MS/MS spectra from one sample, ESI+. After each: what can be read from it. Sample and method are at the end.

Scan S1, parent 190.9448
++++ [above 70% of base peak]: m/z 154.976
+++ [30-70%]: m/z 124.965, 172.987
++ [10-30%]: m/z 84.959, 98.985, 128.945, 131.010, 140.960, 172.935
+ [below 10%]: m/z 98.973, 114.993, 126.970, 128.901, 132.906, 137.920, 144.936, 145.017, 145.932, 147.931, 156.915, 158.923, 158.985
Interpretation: Reads as inorganic or metal-containing ion. Elutes at 0.8 min.

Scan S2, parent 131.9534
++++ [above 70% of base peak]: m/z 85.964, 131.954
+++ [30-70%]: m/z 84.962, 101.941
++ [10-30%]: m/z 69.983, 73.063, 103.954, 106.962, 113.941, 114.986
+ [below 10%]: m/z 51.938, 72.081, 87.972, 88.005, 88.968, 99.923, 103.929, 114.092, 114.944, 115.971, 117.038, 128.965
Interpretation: Reads as inorganic or metal-containing ion. Elutes at 0.8 min.

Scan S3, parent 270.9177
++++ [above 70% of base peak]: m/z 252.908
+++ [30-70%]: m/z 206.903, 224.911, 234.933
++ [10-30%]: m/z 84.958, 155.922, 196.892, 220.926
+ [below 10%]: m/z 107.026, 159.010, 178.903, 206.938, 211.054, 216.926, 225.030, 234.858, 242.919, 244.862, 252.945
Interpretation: Reads as inorganic or metal-containing ion. Elutes at 0.8 min.

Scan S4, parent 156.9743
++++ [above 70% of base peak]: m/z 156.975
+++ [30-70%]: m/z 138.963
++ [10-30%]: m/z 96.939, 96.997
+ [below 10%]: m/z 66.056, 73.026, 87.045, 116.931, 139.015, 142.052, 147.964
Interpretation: Reads as inorganic or metal-containing ion. Elutes at 0.9 min.

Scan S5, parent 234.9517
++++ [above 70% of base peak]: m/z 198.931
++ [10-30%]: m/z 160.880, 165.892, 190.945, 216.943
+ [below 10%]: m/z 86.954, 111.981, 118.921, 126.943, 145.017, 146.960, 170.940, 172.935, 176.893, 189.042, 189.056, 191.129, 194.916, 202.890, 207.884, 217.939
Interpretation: Reads as inorganic or metal-containing ion. A better scan would help confirm this. Elutes at 0.9 min.

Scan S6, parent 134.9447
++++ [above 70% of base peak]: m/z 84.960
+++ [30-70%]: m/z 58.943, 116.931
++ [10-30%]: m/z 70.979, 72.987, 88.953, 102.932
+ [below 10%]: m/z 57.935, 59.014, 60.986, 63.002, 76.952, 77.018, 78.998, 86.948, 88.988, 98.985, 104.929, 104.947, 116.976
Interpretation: Reads as inorganic or metal-containing ion. Elutes at 1.0 min.

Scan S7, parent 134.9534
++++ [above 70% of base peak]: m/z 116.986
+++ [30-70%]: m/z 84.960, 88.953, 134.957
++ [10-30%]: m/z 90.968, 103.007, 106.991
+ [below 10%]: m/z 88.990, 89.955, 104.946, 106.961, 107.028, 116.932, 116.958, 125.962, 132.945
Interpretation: Reads as inorganic or metal-containing ion. Elutes at 1.0 min.

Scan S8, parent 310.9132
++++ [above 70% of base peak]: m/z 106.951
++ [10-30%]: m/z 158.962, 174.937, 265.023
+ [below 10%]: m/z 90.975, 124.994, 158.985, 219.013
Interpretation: Reads as inorganic or metal-containing ion. Elutes at 1.2 min.

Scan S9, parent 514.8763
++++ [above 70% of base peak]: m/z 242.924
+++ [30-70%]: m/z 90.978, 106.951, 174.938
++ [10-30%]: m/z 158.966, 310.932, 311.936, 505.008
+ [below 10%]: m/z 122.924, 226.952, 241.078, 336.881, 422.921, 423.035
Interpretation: Reads as inorganic or metal-containing ion. Elutes at 1.2 min.

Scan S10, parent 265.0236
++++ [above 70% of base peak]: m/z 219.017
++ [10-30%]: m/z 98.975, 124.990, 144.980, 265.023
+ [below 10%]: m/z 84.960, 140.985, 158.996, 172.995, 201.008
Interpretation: Reads as metal adduct ion. Elutes at 1.2 min.

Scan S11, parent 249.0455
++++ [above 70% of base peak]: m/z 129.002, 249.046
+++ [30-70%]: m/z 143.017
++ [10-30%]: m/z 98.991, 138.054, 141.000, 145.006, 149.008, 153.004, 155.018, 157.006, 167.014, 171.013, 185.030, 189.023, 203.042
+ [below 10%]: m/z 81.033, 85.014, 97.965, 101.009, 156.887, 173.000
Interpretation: Precursor loses C2H4O2 to 189.023, CH2O2 + H2O to 185.030. Elutes at 1.2 min.

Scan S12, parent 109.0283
++++ [above 70% of base peak]: m/z 81.033 [C5H5O+ loss of CO], 109.028 [C6H5O2+ precursor]
++ [10-30%]: m/z 53.037, 80.993
Interpretation: Likely formula C6H4O2 ([M+H]+, ion C6H5O2+). Elutes at 1.2 min.
Chance of each structure: 16% 5-Hydroxymethyl-2-furancarboxaldehyde, O=Cc1ccc(CO)o1 as [M+H-H2O]+; 13% 1,4-benzoquinone, O=C1C=CC(=O)C=C1 as [M+H]+; 11% 1,2-Benzoquinone, O=C1C=CC=CC1=O as [M+H]+; 60% other

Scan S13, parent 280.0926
++++ [above 70% of base peak]: m/z 221.018 [C5H11NaO6P+ (piece *CCOP(=O)([O-])OCC(O)CO)]
+++ [30-70%]: m/z 104.106 [C5H14NO+ choline]
++ [10-30%]: m/z 86.097 [C5H12N+], 159.999, 169.963, 187.975, 197.960, 219.014, 280.092 [C8H20NNaO6P+ precursor]
+ [below 10%]: m/z 85.028 [C4H5O2+], 157.965, 173.959, 186.970, 196.959, 198.969, 216.982
Interpretation: Likely Glycero-3-phosphocholine, C[N+](C)(C)CCOP(=O)([O-])OCC(O)CO (C8H20NO6P, [M+Na]+). Elutes at 1.2 min.
Chance of each structure for C8H20NO6P [M+Na]+: 84% Glycero-3-phosphocholine, C[N+](C)(C)CCOP(=O)([O-])OCC(O)CO; 12% beta-glycerylphosphocholine, C[N+](C)(C)CCOP(=O)([O-])OC(CO)CO; 4% other

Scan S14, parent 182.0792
++++ [above 70% of base peak]: m/z 182.079 [C7H13NNaO3+ precursor]
+++ [30-70%]: m/z 110.058 [C4H9NNaO+ loss of C3H4O2]
++ [10-30%]: m/z 82.036, 110.035
+ [below 10%]: m/z 100.989, 104.046, 111.040, 136.931
Interpretation: Ion formula probably C7H13NNaO3+. Elutes at 1.3 min.

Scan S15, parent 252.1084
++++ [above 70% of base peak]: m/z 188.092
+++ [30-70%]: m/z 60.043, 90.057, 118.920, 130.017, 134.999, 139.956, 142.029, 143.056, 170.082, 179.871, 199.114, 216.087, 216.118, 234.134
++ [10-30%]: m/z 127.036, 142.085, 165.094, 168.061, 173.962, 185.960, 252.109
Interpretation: Ion formula probably C9H18NO7+. This spectrum alone may not be enough to confirm it. Some main peaks are unassigned, so the spectrum may be mixed. Elutes at 1.3 min.

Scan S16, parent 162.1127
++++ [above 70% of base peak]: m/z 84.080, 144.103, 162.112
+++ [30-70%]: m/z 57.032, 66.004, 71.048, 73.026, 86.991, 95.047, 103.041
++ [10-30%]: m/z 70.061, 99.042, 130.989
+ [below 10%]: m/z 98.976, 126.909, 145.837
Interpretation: Composition C7H16NO3+; not identified further. Elutes at 1.4 min.

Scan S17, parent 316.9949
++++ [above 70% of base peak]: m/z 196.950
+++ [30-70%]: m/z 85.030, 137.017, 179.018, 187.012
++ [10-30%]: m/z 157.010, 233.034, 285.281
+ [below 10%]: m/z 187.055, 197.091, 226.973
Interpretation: Ranked ion formulas (unconfirmed): C6H11N2O9P2+, score 0.32. Elutes at 1.4 min.

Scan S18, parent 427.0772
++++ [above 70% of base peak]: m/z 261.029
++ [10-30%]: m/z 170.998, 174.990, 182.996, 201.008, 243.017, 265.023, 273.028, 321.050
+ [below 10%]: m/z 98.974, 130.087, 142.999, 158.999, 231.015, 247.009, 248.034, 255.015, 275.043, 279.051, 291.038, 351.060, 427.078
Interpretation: Precursor loses C6H10O5 to 265.023. Elutes at 1.4 min.

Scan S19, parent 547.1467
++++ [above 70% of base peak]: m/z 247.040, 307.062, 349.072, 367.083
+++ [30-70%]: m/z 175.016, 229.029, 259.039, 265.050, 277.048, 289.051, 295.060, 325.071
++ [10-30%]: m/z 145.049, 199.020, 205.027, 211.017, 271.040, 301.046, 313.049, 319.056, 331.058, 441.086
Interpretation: Precursor loses C6H12O6 to 367.083. Elutes at 1.4 min.

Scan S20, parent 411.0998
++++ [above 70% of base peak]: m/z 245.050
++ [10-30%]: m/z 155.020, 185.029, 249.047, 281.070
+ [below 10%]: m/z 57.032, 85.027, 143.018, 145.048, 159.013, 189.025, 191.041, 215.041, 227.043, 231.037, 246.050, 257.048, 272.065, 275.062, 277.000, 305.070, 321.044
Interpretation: Precursor loses C6H10O5 to 249.047. Ranked ion formulas (unconfirmed): C19H20N2NaO5S+, score 0.09; C16H19N4O7S+, score 0.08. Elutes at 1.5 min.

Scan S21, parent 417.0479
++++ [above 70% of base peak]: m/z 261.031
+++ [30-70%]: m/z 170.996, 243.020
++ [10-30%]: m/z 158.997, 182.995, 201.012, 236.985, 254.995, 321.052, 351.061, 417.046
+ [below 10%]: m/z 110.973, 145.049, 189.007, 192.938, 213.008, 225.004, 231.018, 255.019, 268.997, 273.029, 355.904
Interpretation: Precursor loses C6H10O5 to 254.995, C6H12O6 to 236.985. Ranked ion formulas (unconfirmed): C13H19KN2O9P+, score 0.11. Elutes at 1.5 min.

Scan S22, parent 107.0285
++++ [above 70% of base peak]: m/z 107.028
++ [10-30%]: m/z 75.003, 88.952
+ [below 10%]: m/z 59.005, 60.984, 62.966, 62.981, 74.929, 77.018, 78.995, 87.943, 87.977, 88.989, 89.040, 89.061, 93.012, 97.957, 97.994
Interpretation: Precursor loses CH2O to 77.018, CH4O to 75.003. Elutes at 1.5 min.

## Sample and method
Instrument: 6545 Q-TOF LC/MS
Study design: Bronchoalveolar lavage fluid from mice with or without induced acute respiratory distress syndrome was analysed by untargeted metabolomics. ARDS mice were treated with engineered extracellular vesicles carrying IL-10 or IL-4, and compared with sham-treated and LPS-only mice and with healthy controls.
Run type: blank
Study: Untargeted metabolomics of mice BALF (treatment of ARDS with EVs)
